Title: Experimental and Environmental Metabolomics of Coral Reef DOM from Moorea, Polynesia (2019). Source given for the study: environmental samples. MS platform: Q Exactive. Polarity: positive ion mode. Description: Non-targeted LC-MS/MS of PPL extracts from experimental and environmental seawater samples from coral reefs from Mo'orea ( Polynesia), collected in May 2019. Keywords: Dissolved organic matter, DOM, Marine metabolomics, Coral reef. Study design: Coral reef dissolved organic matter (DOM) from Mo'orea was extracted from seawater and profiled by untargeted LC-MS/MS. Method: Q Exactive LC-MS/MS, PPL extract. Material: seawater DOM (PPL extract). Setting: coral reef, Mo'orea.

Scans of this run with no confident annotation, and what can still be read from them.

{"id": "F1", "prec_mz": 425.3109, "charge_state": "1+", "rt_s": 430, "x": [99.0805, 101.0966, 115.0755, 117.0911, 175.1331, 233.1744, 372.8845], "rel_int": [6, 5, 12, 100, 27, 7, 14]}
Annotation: Tentatively PPG (7), CC(O)COC(C)COC(C)COC(C)COC(C)COC(C)COC(C)CO (C21H44O8, [M+H]+). Class: Organooxygen compounds. Confidence 0.68.
Chance of each structure for C21H44O8 [M+H]+: PPG (7), CC(O)COC(C)COC(C)COC(C)COC(C)COC(C)COC(C)CO, p=68%; CC(O)COCC(C)OCC(C)OCC(C)OCC(C)OCC(C)OCC(C)O, p=7%; OCCCOCCCOCCCOCCCOCCCOCCCOCCCO, p=6%; not listed, p=19%
Peak assignments: 99.0805 C6H11O+; 101.0966 C6H13O+; 115.0755 C6H11O2+; 117.0911 C6H13O2+; 175.1331 C9H19O3+; 233.1744 C12H25O4+

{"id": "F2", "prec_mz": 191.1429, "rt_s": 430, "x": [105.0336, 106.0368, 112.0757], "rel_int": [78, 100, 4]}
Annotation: The ion is C13H19O+. This scan alone may not settle the call.

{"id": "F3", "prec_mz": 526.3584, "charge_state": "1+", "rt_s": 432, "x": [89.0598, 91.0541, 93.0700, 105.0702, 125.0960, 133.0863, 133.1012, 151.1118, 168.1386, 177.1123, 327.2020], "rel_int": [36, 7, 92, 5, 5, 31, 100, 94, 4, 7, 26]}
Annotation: Best ion formula, uncertain: C25H52NO10+. Confidence 0.51.
Peak assignments: 89.0598 C4H9O2+; 91.0541 C7H7+; 93.0700 C7H9+; 105.0702 C8H9+; 125.0960 C8H13O+; 133.0863 C6H13O3+; 133.1012 C10H13+; 151.1118 C10H15O+; 168.1386 C10H18NO+; 177.1123 C8H17O4+; 327.2020 C14H31O8+

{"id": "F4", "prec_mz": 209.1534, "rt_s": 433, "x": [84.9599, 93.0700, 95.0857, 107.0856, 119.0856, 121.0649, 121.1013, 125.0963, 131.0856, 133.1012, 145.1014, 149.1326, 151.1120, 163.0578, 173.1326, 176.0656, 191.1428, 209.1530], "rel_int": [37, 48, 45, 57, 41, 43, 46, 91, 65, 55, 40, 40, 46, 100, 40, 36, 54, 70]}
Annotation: Ion C13H21O2+, likely [M+H]+ of C13H20O2; structure open. Confidence 0.77.
Peak assignments: 93.0700 C7H9+; 95.0857 C7H11+; 107.0856 C8H11+; 119.0856 C9H11+ (C4H10O2 lost); 121.0649 C8H9O+ (C5H12O lost); 121.1013 C9H13+ (C4H8O2 lost); 125.0963 C8H13O+ (C5H8O lost); 131.0856 C10H11+ (C3H10O2 lost); 133.1012 C10H13+ (C3H8O2 lost); 145.1014 C11H13+ (C2H8O2 lost); 149.1326 C11H17+ (C2H4O2 lost); 151.1120 C10H15O+ (C3H6O lost); 173.1326 C13H17+ (2 H2O lost); 191.1428 C13H19O+ (H2O lost); 209.1530 C13H21O2+ (precursor)

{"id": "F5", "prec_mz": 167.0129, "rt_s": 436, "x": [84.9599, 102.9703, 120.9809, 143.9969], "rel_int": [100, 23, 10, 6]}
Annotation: Reads as inorganic or metal-containing ion. Confidence 0.80.

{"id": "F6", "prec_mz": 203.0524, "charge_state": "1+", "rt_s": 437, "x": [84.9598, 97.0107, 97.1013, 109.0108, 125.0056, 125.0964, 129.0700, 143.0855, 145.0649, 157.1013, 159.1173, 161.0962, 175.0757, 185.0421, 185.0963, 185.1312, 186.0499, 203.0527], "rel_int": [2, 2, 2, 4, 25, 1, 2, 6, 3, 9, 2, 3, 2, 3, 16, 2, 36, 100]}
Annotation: [M+H]+ of C12H10OS; a weak lead is Diphenylsulfoxide, [O-][S+](c1ccccc1)c1ccccc1 or something close to it. Confidence 0.55.
Chance of each structure for C12H10OS [M+H]+: Diphenylsulfoxide, [O-][S+](c1ccccc1)c1ccccc1, p=40%; C=[S+]([O-])(C1=C=CC=C1)c1ccccc1 (in silico), p=3%; not listed, p=57%
Peak assignments: 97.0107 C5H5S+; 109.0108 C6H5S+ (C6H6O lost); 125.0056 C6H5OS+ (C6H6 lost); 129.0700 C10H9+ (C2H2OS lost); 143.0855 C11H11+ (COS lost); 145.0649 C10H9O+ (C2H2S lost); 185.0421 C12H9S+ (H2O lost); 186.0499 C12H10S+•; 203.0527 C12H11OS+ (precursor)

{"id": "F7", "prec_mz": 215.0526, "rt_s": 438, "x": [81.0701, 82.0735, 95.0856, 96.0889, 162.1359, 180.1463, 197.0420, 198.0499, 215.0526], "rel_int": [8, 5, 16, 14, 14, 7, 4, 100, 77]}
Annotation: Best ion formula, uncertain: C13H11OS+. Confidence 0.75.
Chance of each structure for C13H10OS [M+H]+: 9H-thioxanthene 10-oxide, O=S1c2ccccc2Cc2ccccc21, p=22%; 1-methyldibenzothiophene 5-oxide, Cc1cccc2c1-c1ccccc1S2=O, p=4%; not listed, p=74%
Peak assignments: 197.0420 C13H9S+ (H2O lost); 198.0499 C13H10S+•; 215.0526 C13H11OS+ (precursor)

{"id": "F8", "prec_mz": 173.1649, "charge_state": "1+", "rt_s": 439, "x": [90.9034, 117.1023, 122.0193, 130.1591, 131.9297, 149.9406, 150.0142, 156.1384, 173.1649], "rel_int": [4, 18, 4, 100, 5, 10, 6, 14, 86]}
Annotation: Tentatively 1,1-dibutylurea, CCCCN(CCCC)C(N)=O (C9H20N2O, [M+H]+). Class: Organic carbonic acids and derivatives. Confidence 0.53.
Chance of each structure for C9H20N2O [M+H]+: 1,1-dibutylurea, CCCCN(CCCC)C(N)=O, p=53%; not listed, p=47%
Peak assignments: 117.1023 C5H13N2O+ (C4H8 lost); 130.1591 C8H20N+ (HNCO lost); 156.1384 C9H18NO+ (NH3 lost); 173.1649 C9H21N2O+ (precursor)

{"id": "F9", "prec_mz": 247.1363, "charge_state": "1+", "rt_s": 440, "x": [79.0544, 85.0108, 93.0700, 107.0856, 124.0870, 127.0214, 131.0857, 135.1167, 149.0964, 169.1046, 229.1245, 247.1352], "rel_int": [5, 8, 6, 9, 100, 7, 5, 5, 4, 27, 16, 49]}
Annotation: No confident formula. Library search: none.

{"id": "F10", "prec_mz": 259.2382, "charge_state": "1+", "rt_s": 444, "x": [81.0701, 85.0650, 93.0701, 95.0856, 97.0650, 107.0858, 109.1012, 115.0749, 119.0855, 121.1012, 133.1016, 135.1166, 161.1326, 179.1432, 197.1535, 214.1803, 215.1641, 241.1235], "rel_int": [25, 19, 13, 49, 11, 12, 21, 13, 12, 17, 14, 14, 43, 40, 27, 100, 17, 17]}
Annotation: Best ion formula, uncertain: C14H31N2O2+. This ion alone may not settle the call. Confidence 0.68.
Peak assignments: 81.0701 C6H9+; 85.0650 C5H9O+; 93.0701 C7H9+; 95.0856 C7H11+; 97.0650 C6H9O+; 107.0858 C8H11+; 109.1012 C8H13+; 115.0749 C6H11O2+; 119.0855 C9H11+; 121.1012 C9H13+; 133.1016 C10H13+; 135.1166 C10H15+; 214.1803 C12H24NO2+ (C2H7N lost)

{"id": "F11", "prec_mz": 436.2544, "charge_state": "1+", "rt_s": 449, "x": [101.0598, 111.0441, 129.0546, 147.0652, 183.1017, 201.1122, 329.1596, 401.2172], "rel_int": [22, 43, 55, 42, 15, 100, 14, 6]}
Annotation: Tentatively (AA-BD)2 linear, O=C(O)CCCCC(=O)OCCCCOC(=O)CCCCC(=O)OCCCCO (C20H34O9, [M+NH4]+). Class: Hydroxy acids and derivatives. Confidence 0.63.
Chance of each structure for C20H34O9 [M+NH4]+: (AA-BD)2 linear, O=C(O)CCCCC(=O)OCCCCOC(=O)CCCCC(=O)OCCCCO, p=63%; not listed, p=37%
Peak assignments: 101.0598 C5H9O2+; 111.0441 C6H7O2+; 129.0546 C6H9O3+; 147.0652 C6H11O4+; 183.1017 C10H15O3+; 201.1122 C10H17O4+; 401.2172 C20H33O8+ (H2O + NH3 lost)

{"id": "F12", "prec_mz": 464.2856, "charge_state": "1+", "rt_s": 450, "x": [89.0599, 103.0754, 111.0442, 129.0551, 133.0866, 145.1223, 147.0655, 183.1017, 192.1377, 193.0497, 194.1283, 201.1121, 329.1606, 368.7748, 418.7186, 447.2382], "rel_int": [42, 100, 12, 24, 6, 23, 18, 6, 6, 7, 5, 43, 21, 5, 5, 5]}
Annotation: Ion C22H42NO9+, likely [M+NH4]+ of C22H38O9; structure open. This scan alone may not settle the call. Confidence 0.84.
Peak assignments: 89.0599 C4H9O2+; 103.0754 C5H11O2+; 111.0442 C6H7O2+; 129.0551 C6H9O3+; 133.0866 C6H13O3+; 145.1223 C8H17O2+; 147.0655 C6H11O4+; 183.1017 C10H15O3+; 192.1377 C12H18NO+; 193.0497 C10H9O4+; 201.1121 C10H17O4+

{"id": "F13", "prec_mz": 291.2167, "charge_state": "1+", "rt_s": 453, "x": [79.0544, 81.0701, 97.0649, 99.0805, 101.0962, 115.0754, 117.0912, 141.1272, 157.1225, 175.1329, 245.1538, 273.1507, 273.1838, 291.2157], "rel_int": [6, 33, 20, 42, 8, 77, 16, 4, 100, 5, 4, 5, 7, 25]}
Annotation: Ion C15H31O5+, likely [M+H]+ of C15H30O5; structure open. Confidence 0.84.
Peak assignments: 79.0544 C6H7+; 81.0701 C6H9+; 97.0649 C6H9O+; 99.0805 C6H11O+; 101.0962 C6H13O+; 115.0754 C6H11O2+; 117.0912 C6H13O2+; 141.1272 C9H17O+; 157.1225 C9H17O2+; 175.1329 C9H19O3+; 291.2157 C15H31O5+ (precursor)

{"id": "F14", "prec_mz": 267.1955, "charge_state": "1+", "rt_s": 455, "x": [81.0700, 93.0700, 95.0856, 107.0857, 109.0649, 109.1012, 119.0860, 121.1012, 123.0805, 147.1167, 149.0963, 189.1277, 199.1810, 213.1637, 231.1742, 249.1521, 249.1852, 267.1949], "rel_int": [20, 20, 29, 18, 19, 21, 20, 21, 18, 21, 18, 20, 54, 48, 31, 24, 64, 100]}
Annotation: Ion C16H27O3+, likely [M+H]+ of C16H26O3; structure open. Confidence 0.90.
Peak assignments: 81.0700 C6H9+; 93.0700 C7H9+; 95.0856 C7H11+; 107.0857 C8H11+; 109.0649 C7H9O+; 109.1012 C8H13+; 119.0860 C9H11+; 121.1012 C9H13+; 123.0805 C8H11O+; 147.1167 C11H15+; 149.0963 C10H13O+; 189.1277 C13H17O+ (C3H10O2 lost); 213.1637 C16H21+ (3 H2O lost); 231.1742 C16H23O+ (2 H2O lost); 249.1852 C16H25O2+ (H2O lost); 267.1949 C16H27O3+ (precursor)

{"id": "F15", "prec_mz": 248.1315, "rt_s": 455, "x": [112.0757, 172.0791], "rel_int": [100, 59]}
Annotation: Best ion formula, uncertain: C11H22NO3S+. Confidence 0.64.
Peak assignments: 112.0757 C6H10NO+; 172.0791 C8H14NOS+ (C3H8O2 lost)

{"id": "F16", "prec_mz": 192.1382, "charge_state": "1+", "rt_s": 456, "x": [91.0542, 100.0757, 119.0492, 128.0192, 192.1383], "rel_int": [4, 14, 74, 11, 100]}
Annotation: [M+H]+ of C12H17NO; probably DEET, CCN(CC)C(=O)c1cccc(C)c1 or a near isomer. Class: Benzene and substituted derivatives. Confidence 0.75.
Chance of each structure for C12H17NO [M+H]+: DEET, CCN(CC)C(=O)c1cccc(C)c1, p=39%; N,N-diethyl-4-methylbenzamide, CCN(CC)C(=O)c1ccc(C)cc1, p=8%; not listed, p=53%
Peak assignments: 91.0542 C7H7+; 100.0757 C5H10NO+ (C7H8 lost); 119.0492 C8H7O+ (C4H11N lost); 192.1383 C12H18NO+ (precursor)

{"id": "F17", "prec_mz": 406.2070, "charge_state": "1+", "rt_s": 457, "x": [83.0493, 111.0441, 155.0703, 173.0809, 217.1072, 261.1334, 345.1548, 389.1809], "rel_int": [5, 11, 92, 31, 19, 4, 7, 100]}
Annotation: Tentatively 1,4,7,14,17-pentaoxacyclotricosane-8,13,18,23-tetrone, O=C1CCCCC(=O)OCCOC(=O)CCCCC(=O)OCCOCCO1 (C18H28O9, [M+NH4]+). Confidence 0.64.
Chance of each structure for C18H28O9 [M+NH4]+: 1,4,7,14,17-pentaoxacyclotricosane-8,13,18,23-tetrone, O=C1CCCCC(=O)OCCOC(=O)CCCCC(=O)OCCOCCO1, p=64%; not listed, p=36%
Peak assignments: 83.0493 C5H7O+; 111.0441 C6H7O2+; 155.0703 C8H11O3+; 173.0809 C8H13O4+; 217.1072 C10H17O5+; 261.1334 C12H21O6+; 345.1548 C16H25O8+ (C2H7NO lost); 389.1809 C18H29O9+ (NH3 lost)

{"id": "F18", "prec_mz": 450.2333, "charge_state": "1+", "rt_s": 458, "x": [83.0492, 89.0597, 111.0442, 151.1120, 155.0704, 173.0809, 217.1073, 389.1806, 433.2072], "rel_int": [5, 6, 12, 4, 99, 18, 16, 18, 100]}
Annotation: Likely 1,4,7,14,17,20-hexaoxacyclohexacosane-8,13,21,26-tetrone, O=C1CCCCC(=O)OCCOCCOC(=O)CCCCC(=O)OCCOCCO1 (C20H32O10, [M+NH4]+). Class: Carboxylic acids and derivatives. Confidence 0.72.
Chance of each structure for C20H32O10 [M+NH4]+: 1,4,7,14,17,20-hexaoxacyclohexacosane-8,13,21,26-tetrone, O=C1CCCCC(=O)OCCOCCOC(=O)CCCCC(=O)OCCOCCO1, p=72%; not listed, p=28%
Peak assignments: 83.0492 C5H7O+; 89.0597 C4H9O2+; 111.0442 C6H7O2+; 151.1120 C10H15O+; 155.0704 C8H11O3+; 173.0809 C8H13O4+; 217.1073 C10H17O5+; 389.1806 C18H29O9+ (C2H7NO lost); 433.2072 C20H33O10+ (NH3 lost)

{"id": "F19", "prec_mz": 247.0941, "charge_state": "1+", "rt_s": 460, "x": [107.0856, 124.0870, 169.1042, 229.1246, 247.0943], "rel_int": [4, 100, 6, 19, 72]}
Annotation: Ion C12H16NaO4+, likely [M+Na]+ of C12H16O4; structure open.

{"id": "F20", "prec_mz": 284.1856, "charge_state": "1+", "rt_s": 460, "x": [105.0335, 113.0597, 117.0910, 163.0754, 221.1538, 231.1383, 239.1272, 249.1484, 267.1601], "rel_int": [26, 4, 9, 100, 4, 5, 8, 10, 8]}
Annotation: Ion C15H26NO4+, likely [M+NH4]+ of C15H22O4; structure open. Much of the strong signal is not assigned to this ion.

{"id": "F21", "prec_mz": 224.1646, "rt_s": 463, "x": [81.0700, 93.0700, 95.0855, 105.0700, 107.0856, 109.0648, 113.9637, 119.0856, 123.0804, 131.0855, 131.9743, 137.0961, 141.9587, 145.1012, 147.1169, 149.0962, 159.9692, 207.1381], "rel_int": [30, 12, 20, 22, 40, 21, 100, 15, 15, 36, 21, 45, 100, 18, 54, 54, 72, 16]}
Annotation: Best ion formula, uncertain: C13H22NO2+. Confidence 0.80.
Peak assignments: 81.0700 C6H9+; 93.0700 C7H9+; 95.0855 C7H11+; 105.0700 C8H9+; 107.0856 C8H11+; 109.0648 C7H9O+; 119.0856 C9H11+; 123.0804 C8H11O+; 131.0855 C10H11+ (C3H11NO2 lost); 137.0961 C9H13O+ (C4H9NO lost); 145.1012 C11H13+ (C2H9NO2 lost); 147.1169 C11H15+ (C2H7NO2 lost); 149.0962 C10H13O+ (C3H9NO lost); 207.1381 C13H19O2+ (NH3 lost)

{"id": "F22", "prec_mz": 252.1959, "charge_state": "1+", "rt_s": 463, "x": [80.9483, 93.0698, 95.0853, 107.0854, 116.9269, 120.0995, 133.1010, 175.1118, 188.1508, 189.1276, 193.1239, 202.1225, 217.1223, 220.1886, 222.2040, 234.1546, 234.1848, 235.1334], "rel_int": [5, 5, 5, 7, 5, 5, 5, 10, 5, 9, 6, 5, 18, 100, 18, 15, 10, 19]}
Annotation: Best ion formula, uncertain: C15H26NO2+.

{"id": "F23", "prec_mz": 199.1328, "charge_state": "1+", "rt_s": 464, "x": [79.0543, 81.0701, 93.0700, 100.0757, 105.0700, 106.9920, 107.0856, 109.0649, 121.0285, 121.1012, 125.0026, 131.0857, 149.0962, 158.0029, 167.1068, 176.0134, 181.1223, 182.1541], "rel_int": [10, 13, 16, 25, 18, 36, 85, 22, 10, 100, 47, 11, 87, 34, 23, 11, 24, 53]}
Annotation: Ion C11H19O3+, likely [M+H]+ of C11H18O3; structure open. Confidence 0.82.
Peak assignments: 79.0543 C6H7+; 81.0701 C6H9+; 93.0700 C7H9+; 105.0700 C8H9+ (C3H10O3 lost); 107.0856 C8H11+ (C3H8O3 lost); 109.0649 C7H9O+ (C4H10O2 lost); 121.1012 C9H13+ (C2H6O3 lost); 131.0857 C10H11+ (CH8O3 lost); 149.0962 C10H13O+ (CH6O2 lost); 167.1068 C10H15O2+ (CH4O lost); 181.1223 C11H17O2+ (H2O lost)

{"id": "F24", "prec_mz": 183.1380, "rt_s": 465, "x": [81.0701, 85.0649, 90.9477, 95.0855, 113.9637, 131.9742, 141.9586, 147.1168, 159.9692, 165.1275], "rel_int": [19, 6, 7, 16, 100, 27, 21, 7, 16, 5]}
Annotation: Ion C11H19O2+, likely [M+H]+ of C11H18O2; structure open. Much of the strong signal is not assigned to this ion.

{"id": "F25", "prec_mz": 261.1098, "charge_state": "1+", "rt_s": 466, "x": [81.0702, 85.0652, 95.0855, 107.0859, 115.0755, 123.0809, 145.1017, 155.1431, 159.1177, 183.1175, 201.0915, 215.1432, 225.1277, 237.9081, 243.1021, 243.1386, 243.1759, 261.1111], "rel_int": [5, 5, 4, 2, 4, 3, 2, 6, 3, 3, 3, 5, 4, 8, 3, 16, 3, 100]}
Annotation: Best ion formula, uncertain: C13H18NaO4+. This scan alone may not settle the call.
